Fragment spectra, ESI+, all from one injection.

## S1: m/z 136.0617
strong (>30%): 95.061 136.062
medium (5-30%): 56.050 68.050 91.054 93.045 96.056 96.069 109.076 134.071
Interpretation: Composition C5H6N5+; not identified further. Elutes at 4.8 min.

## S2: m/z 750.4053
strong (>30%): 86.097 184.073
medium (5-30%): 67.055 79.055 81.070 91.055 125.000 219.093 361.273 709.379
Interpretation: Fragments with one fitting formula: 91.055 C7H7+, 86.097 C5H12N+, 81.070 C6H9+, 79.055 C6H7+, 67.055 C5H7+. Possible markers: 91.055 (benzyl or tropylium). Formula: undetermined. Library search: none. Elutes at 5.0 min.

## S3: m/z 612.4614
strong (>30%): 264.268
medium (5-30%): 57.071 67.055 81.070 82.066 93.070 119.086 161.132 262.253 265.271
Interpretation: Ranked ion formulas (unconfirmed): C38H62NO5+, score 0.62. If C38H62NO5+: fragments: 264.268 C18H34N+, 262.253 C18H32N+, 161.132 C12H17+, 119.086 C9H11+, 93.070 C7H9+, 81.070 C6H9+, 67.055 C5H7+, 57.071 C4H9+. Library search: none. Elutes at 5.2 min.

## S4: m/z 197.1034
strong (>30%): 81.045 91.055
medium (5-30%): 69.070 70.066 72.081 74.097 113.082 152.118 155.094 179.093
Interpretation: Best ion formula, uncertain: C8H13N4O2+. Confidence 0.69. Elutes at 5.3 min.
Fragment ions: 179.093: C8H11N4O+ (loss of H2O) | 113.082: C4H9N4+ (loss of C4H4O2) | 81.045: C4H5N2+ (loss of C4H8N2O2) | 72.081: C4H10N+ (loss of C4H3N3O2) | 70.066: C4H8N+ (loss of C4H5N3O2) | 69.070: C5H9+ (loss of C3H4N4O2)

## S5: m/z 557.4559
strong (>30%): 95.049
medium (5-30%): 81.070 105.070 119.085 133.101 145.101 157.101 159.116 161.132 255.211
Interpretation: Best ion formula, uncertain: C36H61O4+. Confidence 0.69. Elutes at 5.4 min.
Fragment ions: 255.211: C19H27+ | 161.132: C12H17+ | 159.116: C12H15+ | 157.101: C12H13+ | 145.101: C11H13+ | 133.101: C10H13+ | 119.085: C9H11+ | 105.070: C8H9+ | 95.049: C6H7O+ | 81.070: C6H9+

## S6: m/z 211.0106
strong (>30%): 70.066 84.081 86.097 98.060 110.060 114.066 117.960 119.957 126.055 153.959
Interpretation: Formula: undetermined. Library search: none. Elutes at 5.7 min.

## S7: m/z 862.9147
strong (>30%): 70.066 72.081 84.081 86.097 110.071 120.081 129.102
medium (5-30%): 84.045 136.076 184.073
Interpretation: Fragments with one fitting formula: 120.081 C8H10N+, 86.097 C5H12N+, 84.081 C5H10N+, 84.045 C4H6NO+, 72.081 C4H10N+, 70.066 C4H8N+. Possible markers: 120.081 (phenylalanine immonium), 84.081 (lysine or pipecolate immonium), 84.045 (glutamate or glutamine fragment). Formula: undetermined. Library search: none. Elutes at 5.8 min.

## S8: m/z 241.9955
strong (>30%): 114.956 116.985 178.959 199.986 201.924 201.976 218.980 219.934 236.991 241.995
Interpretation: Neutral losses: C2H2O to 199.986. Formula: undetermined. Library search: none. Elutes at 5.8 min.

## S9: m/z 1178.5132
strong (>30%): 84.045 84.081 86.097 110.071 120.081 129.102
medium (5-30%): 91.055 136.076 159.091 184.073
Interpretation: Fragments with one fitting formula: 159.091 C10H11N2+, 120.081 C8H10N+, 91.055 C7H7+, 86.097 C5H12N+, 84.081 C5H10N+, 84.045 C4H6NO+. Possible markers: 120.081 (phenylalanine immonium), 84.081 (lysine or pipecolate immonium), 84.045 (glutamate or glutamine fragment). Formula: undetermined. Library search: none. Elutes at 5.8 min.

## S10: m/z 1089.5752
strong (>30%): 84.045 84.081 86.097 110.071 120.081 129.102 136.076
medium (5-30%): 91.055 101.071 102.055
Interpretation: Fragments with one fitting formula: 120.081 C8H10N+, 102.055 C4H8NO2+, 101.071 C4H9N2O+, 91.055 C7H7+, 86.097 C5H12N+, 84.081 C5H10N+, 84.045 C4H6NO+. Possible markers: 120.081 (phenylalanine immonium), 84.081 (lysine or pipecolate immonium), 84.045 (glutamate or glutamine fragment). Formula: undetermined. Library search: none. Elutes at 5.8 min.

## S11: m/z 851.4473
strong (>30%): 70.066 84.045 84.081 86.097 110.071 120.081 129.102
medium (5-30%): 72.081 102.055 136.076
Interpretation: Fragments with one fitting formula: 120.081 C8H10N+, 102.055 C4H8NO2+, 86.097 C5H12N+, 84.081 C5H10N+, 84.045 C4H6NO+, 72.081 C4H10N+, 70.066 C4H8N+. Possible markers: 120.081 (phenylalanine immonium), 84.081 (lysine or pipecolate immonium), 84.045 (glutamate or glutamine fragment). Formula: undetermined. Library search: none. Elutes at 5.8 min.

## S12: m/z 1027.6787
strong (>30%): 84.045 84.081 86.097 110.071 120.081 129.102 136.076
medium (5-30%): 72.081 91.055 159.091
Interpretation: Fragments with one fitting formula: 120.081 C8H10N+, 91.055 C7H7+, 86.097 C5H12N+, 84.081 C5H10N+, 84.045 C4H6NO+, 72.081 C4H10N+. Possible markers: 120.081 (phenylalanine immonium), 84.081 (lysine or pipecolate immonium), 84.045 (glutamate or glutamine fragment). Formula: undetermined. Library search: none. Elutes at 5.8 min.

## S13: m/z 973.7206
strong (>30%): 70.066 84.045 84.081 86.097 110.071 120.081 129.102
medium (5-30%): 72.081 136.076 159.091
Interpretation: Fragments with one fitting formula: 159.091 C10H11N2+, 120.081 C8H10N+, 86.097 C5H12N+, 84.081 C5H10N+, 84.045 C4H6NO+, 72.081 C4H10N+, 70.066 C4H8N+. Possible markers: 120.081 (phenylalanine immonium), 86.097 (leucine or isoleucine immonium), 84.081 (lysine or pipecolate immonium). Formula: undetermined. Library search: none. Elutes at 5.8 min.

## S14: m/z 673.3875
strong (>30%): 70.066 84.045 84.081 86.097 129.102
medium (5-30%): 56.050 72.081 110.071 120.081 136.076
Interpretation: Fragments with one fitting formula: 120.081 C8H10N+, 86.097 C5H12N+, 84.081 C5H10N+, 84.045 C4H6NO+, 72.081 C4H10N+, 70.066 C4H8N+, 56.050 C3H6N+. Possible markers: 120.081 (phenylalanine immonium), 84.081 (lysine or pipecolate immonium), 84.045 (glutamate or glutamine fragment). Formula: undetermined. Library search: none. Elutes at 5.8 min.

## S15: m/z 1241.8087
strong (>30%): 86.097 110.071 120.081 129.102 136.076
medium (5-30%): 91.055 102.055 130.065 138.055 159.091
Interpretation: Fragments with one fitting formula: 159.091 C10H11N2+, 130.065 C9H8N+, 120.081 C8H10N+, 102.055 C4H8NO2+, 91.055 C7H7+, 86.097 C5H12N+. Possible markers: 159.091 (tryptophan immonium), 130.065 (indole methylene), 120.081 (phenylalanine immonium). Formula: undetermined. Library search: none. Elutes at 5.9 min.

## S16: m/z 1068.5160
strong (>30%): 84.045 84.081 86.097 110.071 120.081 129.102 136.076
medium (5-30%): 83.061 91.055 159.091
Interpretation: Fragments with one fitting formula: 159.091 C10H11N2+, 120.081 C8H10N+, 91.055 C7H7+, 86.097 C5H12N+, 84.081 C5H10N+, 84.045 C4H6NO+, 83.061 C4H7N2+. Possible markers: 159.091 (tryptophan immonium), 120.081 (phenylalanine immonium), 86.097 (leucine or isoleucine immonium). Formula: undetermined. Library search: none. Elutes at 5.9 min.

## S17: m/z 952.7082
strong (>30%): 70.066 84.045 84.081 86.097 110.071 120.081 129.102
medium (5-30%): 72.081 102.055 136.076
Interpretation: Fragments with one fitting formula: 120.081 C8H10N+, 102.055 C4H8NO2+, 86.097 C5H12N+, 84.081 C5H10N+, 84.045 C4H6NO+, 72.081 C4H10N+, 70.066 C4H8N+. Possible markers: 120.081 (phenylalanine immonium), 86.097 (leucine or isoleucine immonium), 84.081 (lysine or pipecolate immonium). Formula: undetermined. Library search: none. Elutes at 5.9 min.

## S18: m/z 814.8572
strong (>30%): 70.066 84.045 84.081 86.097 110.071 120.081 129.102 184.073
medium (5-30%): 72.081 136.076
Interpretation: Fragments with one fitting formula: 120.081 C8H10N+, 86.097 C5H12N+, 84.081 C5H10N+, 84.045 C4H6NO+, 72.081 C4H10N+, 70.066 C4H8N+. Possible markers: 120.081 (phenylalanine immonium), 84.081 (lysine or pipecolate immonium), 84.045 (glutamate or glutamine fragment). Formula: undetermined. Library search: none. Elutes at 5.9 min.

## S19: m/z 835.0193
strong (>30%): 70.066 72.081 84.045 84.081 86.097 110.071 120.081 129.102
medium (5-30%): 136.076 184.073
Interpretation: Fragments with one fitting formula: 120.081 C8H10N+, 86.097 C5H12N+, 84.081 C5H10N+, 84.045 C4H6NO+, 72.081 C4H10N+, 70.066 C4H8N+. Possible markers: 120.081 (phenylalanine immonium), 84.081 (lysine or pipecolate immonium), 84.045 (glutamate or glutamine fragment). Formula: undetermined. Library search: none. Elutes at 5.9 min.

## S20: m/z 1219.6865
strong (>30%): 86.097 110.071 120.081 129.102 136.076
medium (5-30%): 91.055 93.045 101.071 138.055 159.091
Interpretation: Fragments with one fitting formula: 159.091 C10H11N2+, 120.081 C8H10N+, 101.071 C4H9N2O+, 93.045 C5H5N2+, 91.055 C7H7+, 86.097 C5H12N+. Possible markers: 120.081 (phenylalanine immonium), 86.097 (leucine or isoleucine immonium). Formula: undetermined. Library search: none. Elutes at 5.9 min.

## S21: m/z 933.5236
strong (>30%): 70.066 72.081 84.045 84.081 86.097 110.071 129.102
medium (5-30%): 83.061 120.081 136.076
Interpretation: Fragments with one fitting formula: 120.081 C8H10N+, 86.097 C5H12N+, 84.081 C5H10N+, 84.045 C4H6NO+, 83.061 C4H7N2+, 72.081 C4H10N+, 70.066 C4H8N+. Possible markers: 120.081 (phenylalanine immonium), 86.097 (leucine or isoleucine immonium), 84.081 (lysine or pipecolate immonium). Formula: undetermined. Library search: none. Elutes at 5.9 min.

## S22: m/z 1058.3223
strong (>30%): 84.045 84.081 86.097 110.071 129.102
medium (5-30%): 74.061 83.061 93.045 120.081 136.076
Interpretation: Fragments with one fitting formula: 120.081 C8H10N+, 93.045 C5H5N2+, 86.097 C5H12N+, 84.081 C5H10N+, 84.045 C4H6NO+, 83.061 C4H7N2+, 74.061 C3H8NO+. Possible markers: 120.081 (phenylalanine immonium), 86.097 (leucine or isoleucine immonium), 84.081 (lysine or pipecolate immonium). Formula: undetermined. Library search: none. Elutes at 5.9 min.

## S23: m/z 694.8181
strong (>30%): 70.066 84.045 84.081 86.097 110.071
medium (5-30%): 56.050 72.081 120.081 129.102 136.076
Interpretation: Fragments with one fitting formula: 120.081 C8H10N+, 86.097 C5H12N+, 84.081 C5H10N+, 84.045 C4H6NO+, 72.081 C4H10N+, 70.066 C4H8N+, 56.050 C3H6N+. Possible markers: 120.081 (phenylalanine immonium), 86.097 (leucine or isoleucine immonium), 84.081 (lysine or pipecolate immonium). Formula: undetermined. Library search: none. Elutes at 5.9 min.

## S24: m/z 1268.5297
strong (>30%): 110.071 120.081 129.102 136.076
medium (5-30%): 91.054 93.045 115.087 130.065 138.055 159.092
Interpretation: Fragments with one fitting formula: 159.092 C10H11N2+, 130.065 C9H8N+, 120.081 C8H10N+, 115.087 C5H11N2O+, 93.045 C5H5N2+, 91.054 C7H7+. Possible markers: 159.092 (tryptophan immonium), 130.065 (indole methylene), 120.081 (phenylalanine immonium). Formula: undetermined. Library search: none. Elutes at 6.0 min.

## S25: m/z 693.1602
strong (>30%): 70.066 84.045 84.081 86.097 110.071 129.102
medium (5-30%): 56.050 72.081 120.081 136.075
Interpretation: Fragments with one fitting formula: 120.081 C8H10N+, 86.097 C5H12N+, 84.081 C5H10N+, 84.045 C4H6NO+, 72.081 C4H10N+, 70.066 C4H8N+, 56.050 C3H6N+. Possible markers: 120.081 (phenylalanine immonium), 86.097 (leucine or isoleucine immonium), 84.081 (lysine or pipecolate immonium). Formula: undetermined. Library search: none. Elutes at 6.0 min.

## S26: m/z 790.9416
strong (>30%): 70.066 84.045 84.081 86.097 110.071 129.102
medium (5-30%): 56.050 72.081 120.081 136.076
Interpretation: Fragments with one fitting formula: 120.081 C8H10N+, 86.097 C5H12N+, 84.081 C5H10N+, 84.045 C4H6NO+, 72.081 C4H10N+, 70.066 C4H8N+, 56.050 C3H6N+. Possible markers: 120.081 (phenylalanine immonium), 84.081 (lysine or pipecolate immonium), 84.045 (glutamate or glutamine fragment). Formula: undetermined. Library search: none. Elutes at 6.0 min.

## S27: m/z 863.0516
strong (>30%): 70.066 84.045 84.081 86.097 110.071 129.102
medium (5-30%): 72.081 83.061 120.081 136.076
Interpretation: Fragments with one fitting formula: 120.081 C8H10N+, 86.097 C5H12N+, 84.081 C5H10N+, 84.045 C4H6NO+, 83.061 C4H7N2+, 72.081 C4H10N+, 70.066 C4H8N+. Possible markers: 120.081 (phenylalanine immonium), 86.097 (leucine or isoleucine immonium), 84.081 (lysine or pipecolate immonium). Formula: undetermined. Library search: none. Elutes at 6.0 min.

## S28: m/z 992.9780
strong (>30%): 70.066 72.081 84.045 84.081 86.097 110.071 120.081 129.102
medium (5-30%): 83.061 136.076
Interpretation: Fragments with one fitting formula: 120.081 C8H10N+, 86.097 C5H12N+, 84.081 C5H10N+, 84.045 C4H6NO+, 83.061 C4H7N2+, 72.081 C4H10N+, 70.066 C4H8N+. Possible markers: 120.081 (phenylalanine immonium), 86.097 (leucine or isoleucine immonium), 84.081 (lysine or pipecolate immonium). Formula: undetermined. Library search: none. Elutes at 6.0 min.

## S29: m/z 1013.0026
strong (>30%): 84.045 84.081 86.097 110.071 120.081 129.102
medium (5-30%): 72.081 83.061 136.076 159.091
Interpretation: Fragments with one fitting formula: 159.091 C10H11N2+, 120.081 C8H10N+, 86.097 C5H12N+, 84.081 C5H10N+, 84.045 C4H6NO+, 83.061 C4H7N2+, 72.081 C4H10N+. Possible markers: 120.081 (phenylalanine immonium), 86.097 (leucine or isoleucine immonium), 84.081 (lysine or pipecolate immonium). Formula: undetermined. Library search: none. Elutes at 6.0 min.

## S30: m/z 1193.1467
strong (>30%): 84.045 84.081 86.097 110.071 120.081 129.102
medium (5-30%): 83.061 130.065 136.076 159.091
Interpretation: Fragments with one fitting formula: 159.091 C10H11N2+, 130.065 C9H8N+, 120.081 C8H10N+, 86.097 C5H12N+, 84.081 C5H10N+, 84.045 C4H6NO+, 83.061 C4H7N2+. Possible markers: 120.081 (phenylalanine immonium), 86.097 (leucine or isoleucine immonium), 84.081 (lysine or pipecolate immonium). Formula: undetermined. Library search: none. Elutes at 6.0 min.

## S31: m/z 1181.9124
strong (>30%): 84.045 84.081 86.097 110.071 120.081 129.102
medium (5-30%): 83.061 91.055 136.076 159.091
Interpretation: Fragments with one fitting formula: 159.091 C10H11N2+, 120.081 C8H10N+, 91.055 C7H7+, 86.097 C5H12N+, 84.081 C5H10N+, 84.045 C4H6NO+, 83.061 C4H7N2+. Possible markers: 120.081 (phenylalanine immonium), 86.097 (leucine or isoleucine immonium), 84.081 (lysine or pipecolate immonium). Formula: undetermined. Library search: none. Elutes at 6.0 min.

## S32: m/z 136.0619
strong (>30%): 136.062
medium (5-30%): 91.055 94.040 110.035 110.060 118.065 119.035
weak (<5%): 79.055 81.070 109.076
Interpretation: Best ion formula, uncertain: C5H6N5+. Elutes at 6.0 min.

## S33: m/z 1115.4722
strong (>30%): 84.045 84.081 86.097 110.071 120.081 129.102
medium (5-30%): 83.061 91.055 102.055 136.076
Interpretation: Fragments with one fitting formula: 120.081 C8H10N+, 102.055 C4H8NO2+, 91.055 C7H7+, 86.097 C5H12N+, 84.081 C5H10N+, 84.045 C4H6NO+, 83.061 C4H7N2+. Possible markers: 120.081 (phenylalanine immonium), 86.097 (leucine or isoleucine immonium), 84.081 (lysine or pipecolate immonium). Formula: undetermined. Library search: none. Elutes at 6.1 min.

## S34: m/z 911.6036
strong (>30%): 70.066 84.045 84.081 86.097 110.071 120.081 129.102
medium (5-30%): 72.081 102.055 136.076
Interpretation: Fragments with one fitting formula: 120.081 C8H10N+, 102.055 C4H8NO2+, 86.097 C5H12N+, 84.081 C5H10N+, 84.045 C4H6NO+, 72.081 C4H10N+, 70.066 C4H8N+. Possible markers: 120.081 (phenylalanine immonium), 86.097 (leucine or isoleucine immonium), 84.081 (lysine or pipecolate immonium). Formula: undetermined. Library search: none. Elutes at 6.1 min.

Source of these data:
Source: Mus musculus
Mass spectrometer: Q Exactive Plus
Health: acute Chagas disease
Treatment: infected, carnitine
Time: 17 days after infection
Material: liver
Strain: C3H/HeJ
Method: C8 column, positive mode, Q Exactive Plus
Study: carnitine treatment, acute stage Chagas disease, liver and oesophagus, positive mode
